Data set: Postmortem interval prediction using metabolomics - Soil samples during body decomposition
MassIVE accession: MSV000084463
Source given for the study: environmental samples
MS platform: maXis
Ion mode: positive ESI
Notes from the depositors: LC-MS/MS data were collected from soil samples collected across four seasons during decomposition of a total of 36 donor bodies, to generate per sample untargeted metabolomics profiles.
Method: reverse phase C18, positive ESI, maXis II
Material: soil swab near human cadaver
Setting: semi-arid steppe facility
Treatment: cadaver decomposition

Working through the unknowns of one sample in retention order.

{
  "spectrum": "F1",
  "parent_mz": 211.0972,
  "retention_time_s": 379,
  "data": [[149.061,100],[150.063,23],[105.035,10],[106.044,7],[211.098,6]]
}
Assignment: [M+H]+ of C11H14O4; best candidate, uncertain: 2-(2-Hydroxyethoxy)ethyl benzoate, O=C(OCCOCCO)c1ccccc1. A better scan would help confirm this. Estimated probability 0.68.
Structure candidates for C11H14O4 [M+H]+, most likely first: 2-(2-Hydroxyethoxy)ethyl benzoate, O=C(OCCOCCO)c1ccccc1: 0.68 | none of these: 0.32
Peak formulas, by exact mass: 211.098 C11H15O4+ (precursor) | 149.061 C9H9O2+ (C2H6O2 lost) | 105.035 C7H5O+

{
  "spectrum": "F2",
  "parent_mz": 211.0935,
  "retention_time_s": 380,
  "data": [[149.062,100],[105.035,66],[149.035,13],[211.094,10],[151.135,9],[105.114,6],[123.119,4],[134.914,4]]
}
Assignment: Composition C11H15O4+; not identified further. A better scan would help confirm this. Some main peaks are unassigned, so the spectrum may be mixed.

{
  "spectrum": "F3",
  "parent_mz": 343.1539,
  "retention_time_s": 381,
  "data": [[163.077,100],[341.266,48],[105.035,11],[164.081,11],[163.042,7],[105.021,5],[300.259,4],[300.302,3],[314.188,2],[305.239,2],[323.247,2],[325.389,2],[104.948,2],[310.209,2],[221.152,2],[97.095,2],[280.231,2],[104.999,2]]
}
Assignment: Likely Di(propylene glycol) dibenzoate, CC(COCC(C)OC(=O)c1ccccc1)OC(=O)c1ccccc1 (C20H22O5, [M+H]+). A better scan would help confirm this. Estimated probability 0.77.
Structure candidates for C20H22O5 [M+H]+, most likely first: Di(propylene glycol) dibenzoate, CC(COCC(C)OC(=O)c1ccccc1)OC(=O)c1ccccc1: 0.77 | 2-(2-benzoyloxypropoxy)propyl benzoate, CC(COC(=O)c1ccccc1)OCC(C)OC(=O)c1ccccc1: 0.05 | none of these: 0.18
Peak formulas, by exact mass: 163.077 C10H11O2+ from *CC(C)OC(=O)c1ccccc1 | 105.035 C7H5O+ benzoyl

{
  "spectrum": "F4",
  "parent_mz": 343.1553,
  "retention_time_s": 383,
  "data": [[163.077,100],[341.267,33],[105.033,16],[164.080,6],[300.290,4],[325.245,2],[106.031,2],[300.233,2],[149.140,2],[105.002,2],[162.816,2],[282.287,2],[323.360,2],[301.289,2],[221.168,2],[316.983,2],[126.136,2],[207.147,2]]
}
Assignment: Likely Di(propylene glycol) dibenzoate, CC(COCC(C)OC(=O)c1ccccc1)OC(=O)c1ccccc1 (C20H22O5, [M+H]+). A better scan would help confirm this. Estimated probability 0.77.
Structure candidates for C20H22O5 [M+H]+, most likely first: Di(propylene glycol) dibenzoate, CC(COCC(C)OC(=O)c1ccccc1)OC(=O)c1ccccc1: 0.77 | 2-(2-benzoyloxypropoxy)propyl benzoate, CC(COC(=O)c1ccccc1)OCC(C)OC(=O)c1ccccc1: 0.05 | none of these: 0.18
Peak formulas, by exact mass: 163.077 C10H11O2+ from *CC(C)OC(=O)c1ccccc1 | 105.033 C7H5O+ benzoyl

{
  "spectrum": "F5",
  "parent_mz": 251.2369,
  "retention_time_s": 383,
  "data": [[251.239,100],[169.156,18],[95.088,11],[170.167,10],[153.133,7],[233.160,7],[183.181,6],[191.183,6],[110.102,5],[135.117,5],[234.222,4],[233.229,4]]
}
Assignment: Best ion formula, uncertain: C17H31O+. A better scan would help confirm this.

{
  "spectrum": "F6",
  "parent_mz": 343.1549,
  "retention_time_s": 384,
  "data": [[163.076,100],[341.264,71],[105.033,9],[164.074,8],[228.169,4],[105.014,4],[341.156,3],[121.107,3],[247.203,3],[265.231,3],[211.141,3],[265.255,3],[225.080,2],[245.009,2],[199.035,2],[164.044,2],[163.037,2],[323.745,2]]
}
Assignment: [M+H]+ of C20H22O5; best candidate, uncertain: Di(propylene glycol) dibenzoate, CC(COCC(C)OC(=O)c1ccccc1)OC(=O)c1ccccc1. A better scan would help confirm this. Estimated probability 0.53.
Structure candidates for C20H22O5 [M+H]+, most likely first: Di(propylene glycol) dibenzoate, CC(COCC(C)OC(=O)c1ccccc1)OC(=O)c1ccccc1: 0.53 | 2-(2-benzoyloxypropoxy)propyl benzoate, CC(COC(=O)c1ccccc1)OCC(C)OC(=O)c1ccccc1: 0.04 | none of these: 0.43
Peak formulas, by exact mass: 163.076 C10H11O2+ | 105.033 C7H5O+

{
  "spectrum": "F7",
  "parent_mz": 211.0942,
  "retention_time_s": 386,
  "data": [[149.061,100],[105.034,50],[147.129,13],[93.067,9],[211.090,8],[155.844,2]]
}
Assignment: Best ion formula, uncertain: C11H15O4+. Estimated probability 0.68.
Structure candidates for C11H14O4 [M+H]+, most likely first: 2-(2-Hydroxyethoxy)ethyl benzoate, O=C(OCCOCCO)c1ccccc1: 0.48 | none of these: 0.52
Peak formulas, by exact mass: 149.061 C9H9O2+ (C2H6O2 lost) | 105.034 C7H5O+

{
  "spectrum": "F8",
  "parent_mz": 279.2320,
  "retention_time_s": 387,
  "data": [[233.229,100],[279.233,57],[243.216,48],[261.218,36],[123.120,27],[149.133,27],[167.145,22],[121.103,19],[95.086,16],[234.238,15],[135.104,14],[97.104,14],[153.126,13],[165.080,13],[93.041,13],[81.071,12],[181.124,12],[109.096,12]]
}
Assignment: Composition C18H31O2+; not identified further.

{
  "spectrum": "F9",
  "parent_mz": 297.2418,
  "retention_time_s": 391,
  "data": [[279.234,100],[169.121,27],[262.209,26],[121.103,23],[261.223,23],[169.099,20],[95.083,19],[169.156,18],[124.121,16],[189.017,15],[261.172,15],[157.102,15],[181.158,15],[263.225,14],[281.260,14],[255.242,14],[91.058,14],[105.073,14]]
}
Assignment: Best ion formula, uncertain: C18H33O3+. Some main peaks are unassigned, so the spectrum may be mixed.

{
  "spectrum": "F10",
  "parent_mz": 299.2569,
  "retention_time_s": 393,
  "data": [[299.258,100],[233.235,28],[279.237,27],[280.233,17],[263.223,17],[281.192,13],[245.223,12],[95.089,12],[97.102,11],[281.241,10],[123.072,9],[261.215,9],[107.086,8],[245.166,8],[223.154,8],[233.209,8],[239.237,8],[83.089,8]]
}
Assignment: Best ion formula, uncertain: C18H35O3+.

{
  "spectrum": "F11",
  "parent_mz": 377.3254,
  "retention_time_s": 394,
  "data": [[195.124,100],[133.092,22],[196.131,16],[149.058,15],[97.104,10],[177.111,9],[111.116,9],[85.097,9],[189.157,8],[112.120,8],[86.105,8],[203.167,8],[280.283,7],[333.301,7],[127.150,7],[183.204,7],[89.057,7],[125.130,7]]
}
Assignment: Small ions: 127.150 C9H19+, 111.116 C8H15+. Tentative formulas, best first: C21H45O5+ 0.26.

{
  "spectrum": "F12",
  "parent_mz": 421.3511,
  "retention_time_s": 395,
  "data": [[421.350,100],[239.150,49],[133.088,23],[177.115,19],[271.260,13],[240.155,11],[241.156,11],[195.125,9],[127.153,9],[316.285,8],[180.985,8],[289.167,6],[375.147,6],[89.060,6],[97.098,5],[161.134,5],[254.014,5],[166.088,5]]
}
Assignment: Composition C23H49O6+; not identified further. A better scan would help confirm this.

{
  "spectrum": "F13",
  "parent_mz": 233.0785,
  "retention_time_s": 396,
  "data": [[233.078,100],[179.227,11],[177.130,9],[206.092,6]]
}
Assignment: Best ion formula, uncertain: C11H14NaO4+. Another ion of the same compound would help confirm this.

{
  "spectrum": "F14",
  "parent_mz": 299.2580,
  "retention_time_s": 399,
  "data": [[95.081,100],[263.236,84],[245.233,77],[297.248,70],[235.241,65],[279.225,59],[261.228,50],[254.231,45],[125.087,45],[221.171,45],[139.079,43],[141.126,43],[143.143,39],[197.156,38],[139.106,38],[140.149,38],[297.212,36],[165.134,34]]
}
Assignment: Mass differences fit 2 H2O to 263.236, CH2O2 + H2O to 235.241.

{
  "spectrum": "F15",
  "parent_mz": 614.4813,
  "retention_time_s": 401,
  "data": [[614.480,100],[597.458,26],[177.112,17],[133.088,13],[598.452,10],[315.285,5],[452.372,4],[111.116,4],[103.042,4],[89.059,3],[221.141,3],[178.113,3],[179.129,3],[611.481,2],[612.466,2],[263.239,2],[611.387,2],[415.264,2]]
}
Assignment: Best ion formula, uncertain: C31H68NO10+. A better scan would help confirm this. Estimated probability 0.69.
Peak formulas, by exact mass: 614.480 C31H68NO10+ (precursor) | 598.452 C30H64NO10+ (CH4 lost) | 597.458 C31H65O10+ (NH3 lost) | 263.239 C18H31O+ | 179.129 C8H19O4+ | 177.112 C8H17O4+ | 111.116 C8H15+ | 89.059 C4H9O2+

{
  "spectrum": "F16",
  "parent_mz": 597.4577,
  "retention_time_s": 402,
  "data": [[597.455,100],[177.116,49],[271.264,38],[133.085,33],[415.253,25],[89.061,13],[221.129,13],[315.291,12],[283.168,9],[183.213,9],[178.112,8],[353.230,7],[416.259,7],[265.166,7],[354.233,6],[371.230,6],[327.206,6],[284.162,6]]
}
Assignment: Best ion formula, uncertain: C31H65O10+. Estimated probability 0.57.
Structure candidates for C31H64O10 [M+H]+, most likely first: CCCCCCCCCCCCCOCCOCCOCCOCCOCCOCCOCCOCCOCCO: 0.13 | CCCCCCCC(CCCCC)OCCOCCOCCOCCOCCOCCOCCOCCOCCO: 0.07 | CC(C)CCCCCCCCCCOCCOCCOCCOCCOCCOCCOCCOCCOCCO: 0.04 | CCCCCCCCCCC(C)COCCOCCOCCOCCOCCOCCOCCOCCOCCO: 0.04 | none of these: 0.72
Peak formulas, by exact mass: 597.455 C31H65O10+ (precursor) | 415.253 C18H39O10+ | 371.230 C16H35O9+ | 315.291 C19H39O3+ | 283.168 C19H23O2+ | 271.264 C17H35O2+ | 265.166 C12H25O6+ | 183.213 C13H27+ | 133.085 C6H13O3+ | 89.061 C4H9O2+

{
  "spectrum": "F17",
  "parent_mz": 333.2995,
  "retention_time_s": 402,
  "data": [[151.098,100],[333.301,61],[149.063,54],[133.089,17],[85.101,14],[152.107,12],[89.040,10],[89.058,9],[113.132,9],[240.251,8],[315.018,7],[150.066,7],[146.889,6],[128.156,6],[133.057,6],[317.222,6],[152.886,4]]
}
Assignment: Likely formula C19H40O4 ([M+H]+, ion C19H41O4+). A better scan would help confirm this. Estimated probability 0.76.
Structure candidates for C19H40O4 [M+H]+, most likely first: 2-[2-(2-tridecoxyethoxy)ethoxy]ethanol, CCCCCCCCCCCCCOCCOCCOCCO: 0.28 | 1-[2-[2-(2-hexoxyethoxy)ethoxy]ethoxy]heptane, CCCCCCCOCCOCCOCCOCCCCCC: 0.03 | none of these: 0.69
Peak formulas, by exact mass: 333.301 C19H41O4+ (precursor) | 151.098 C6H15O4+ | 113.132 C8H17+ | 85.101 C6H13+

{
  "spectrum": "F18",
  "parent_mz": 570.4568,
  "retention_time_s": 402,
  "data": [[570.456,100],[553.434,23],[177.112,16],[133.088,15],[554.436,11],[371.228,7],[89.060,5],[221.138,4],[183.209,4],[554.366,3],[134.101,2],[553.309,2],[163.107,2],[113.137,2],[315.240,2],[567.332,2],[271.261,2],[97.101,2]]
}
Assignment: Best ion formula, uncertain: C29H64NO9+. Another ion of the same compound would help confirm this. Estimated probability 0.61.
Peak formulas, by exact mass: 570.456 C29H64NO9+ (precursor) | 553.434 C29H61O9+ (NH3 lost) | 371.228 C16H35O9+ | 271.261 C17H35O2+ | 221.138 C10H21O5+ | 183.209 C13H27+ | 177.112 C8H17O4+ | 133.088 C6H13O3+ | 97.101 C7H13+ | 89.060 C4H9O2+

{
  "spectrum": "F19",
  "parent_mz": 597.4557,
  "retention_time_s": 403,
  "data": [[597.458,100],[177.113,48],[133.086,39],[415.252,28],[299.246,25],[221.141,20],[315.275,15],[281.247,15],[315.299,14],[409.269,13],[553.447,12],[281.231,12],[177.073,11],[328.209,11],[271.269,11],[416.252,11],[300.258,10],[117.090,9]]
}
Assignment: Best ion formula, uncertain: C31H65O10+. A better scan would help confirm this.

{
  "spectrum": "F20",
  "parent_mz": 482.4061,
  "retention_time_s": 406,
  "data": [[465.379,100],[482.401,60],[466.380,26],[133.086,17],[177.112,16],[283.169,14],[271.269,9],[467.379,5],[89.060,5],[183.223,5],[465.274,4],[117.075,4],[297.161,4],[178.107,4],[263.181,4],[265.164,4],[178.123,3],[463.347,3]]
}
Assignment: Likely formula C25H52O7 ([M+NH4]+, ion C25H56NO7+). Likely class: Organooxygen compounds. A better scan would help confirm this. Estimated probability 0.82.
Structure candidates for C25H52O7 [M+NH4]+, most likely first: CCCCCCCCCCCCCOCCOCCOCCOCCOCCOCCO: 0.27 | CC(C)CCCCCCCCCCOCCOCCOCCOCCOCCOCCO: 0.12 | none of these: 0.61
Peak formulas, by exact mass: 482.401 C25H56NO7+ (precursor) | 465.379 C25H53O7+ (NH3 lost)

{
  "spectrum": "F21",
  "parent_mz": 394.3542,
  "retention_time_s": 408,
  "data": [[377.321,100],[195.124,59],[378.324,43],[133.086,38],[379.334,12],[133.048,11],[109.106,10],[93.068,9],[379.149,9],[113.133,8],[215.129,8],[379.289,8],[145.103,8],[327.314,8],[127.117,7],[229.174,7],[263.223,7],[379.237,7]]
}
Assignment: Composition C21H48NO5+; not identified further. Likely class: Organooxygen compounds. A better scan would help confirm this. Estimated probability 0.95.
Peak formulas, by exact mass: 263.223 C14H31O4+ | 195.124 C8H19O5+ | 145.103 C11H13+ | 133.048 C5H9O4+ | 113.133 C8H17+ | 93.068 C7H9+

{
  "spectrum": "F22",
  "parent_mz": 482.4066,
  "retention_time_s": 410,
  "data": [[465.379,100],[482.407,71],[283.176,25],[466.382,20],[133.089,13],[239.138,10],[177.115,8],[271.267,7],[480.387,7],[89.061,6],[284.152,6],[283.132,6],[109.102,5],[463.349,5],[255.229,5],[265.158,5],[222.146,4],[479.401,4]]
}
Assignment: Likely formula C25H52O7 ([M+NH4]+, ion C25H56NO7+). Likely class: Organooxygen compounds. A better scan would help confirm this. Estimated probability 0.82.
Structure candidates for C25H52O7 [M+NH4]+, most likely first: CCCCCCCCCCCCCOCCOCCOCCOCCOCCOCCO: 0.27 | CC(C)CCCCCCCCCCOCCOCCOCCOCCOCCOCCO: 0.12 | none of these: 0.61
Peak formulas, by exact mass: 482.407 C25H56NO7+ (precursor) | 465.379 C25H53O7+ (NH3 lost) | 283.176 C12H27O7+ | 255.229 C16H31O2+ | 109.102 C8H13+

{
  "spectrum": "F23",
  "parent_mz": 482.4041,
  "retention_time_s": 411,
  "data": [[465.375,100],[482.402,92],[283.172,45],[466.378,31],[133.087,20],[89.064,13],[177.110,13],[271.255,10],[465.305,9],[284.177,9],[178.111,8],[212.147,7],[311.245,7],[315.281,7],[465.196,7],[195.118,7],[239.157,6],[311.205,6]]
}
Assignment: Likely formula C25H52O7 ([M+NH4]+, ion C25H56NO7+). A better scan would help confirm this. Estimated probability 0.84.
Structure candidates for C25H52O7 [M+NH4]+, most likely first: CCCCCCCCCCCCCOCCOCCOCCOCCOCCOCCO: 0.27 | CC(C)CCCCCCCCCCOCCOCCOCCOCCOCCOCCO: 0.12 | none of these: 0.61
Peak formulas, by exact mass: 482.402 C25H56NO7+ (precursor) | 465.375 C25H53O7+ (NH3 lost) | 311.205 C14H31O7+ | 283.172 C12H27O7+

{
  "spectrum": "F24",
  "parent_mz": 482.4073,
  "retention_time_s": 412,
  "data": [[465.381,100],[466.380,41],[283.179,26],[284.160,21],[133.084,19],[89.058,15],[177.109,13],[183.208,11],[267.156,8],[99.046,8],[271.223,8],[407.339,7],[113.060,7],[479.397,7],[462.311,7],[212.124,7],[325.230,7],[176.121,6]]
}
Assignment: Likely formula C25H52O7 ([M+NH4]+, ion C25H56NO7+). A better scan would help confirm this. Estimated probability 0.78.
Structure candidates for C25H52O7 [M+NH4]+, most likely first: CCCCCCCCCCCCCOCCOCCOCCOCCOCCOCCO: 0.27 | CC(C)CCCCCCCCCCOCCOCCOCCOCCOCCOCCO: 0.12 | none of these: 0.61
Peak formulas, by exact mass: 465.381 C25H53O7+ (NH3 lost) | 113.060 C6H9O2+

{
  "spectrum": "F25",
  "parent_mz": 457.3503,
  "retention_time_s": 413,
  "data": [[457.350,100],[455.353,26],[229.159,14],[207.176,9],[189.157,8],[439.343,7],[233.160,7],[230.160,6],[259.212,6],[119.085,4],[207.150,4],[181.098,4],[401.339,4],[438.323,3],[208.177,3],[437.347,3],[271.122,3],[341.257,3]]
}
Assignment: Mass differences fit H2O to 439.343, HF to 437.347.
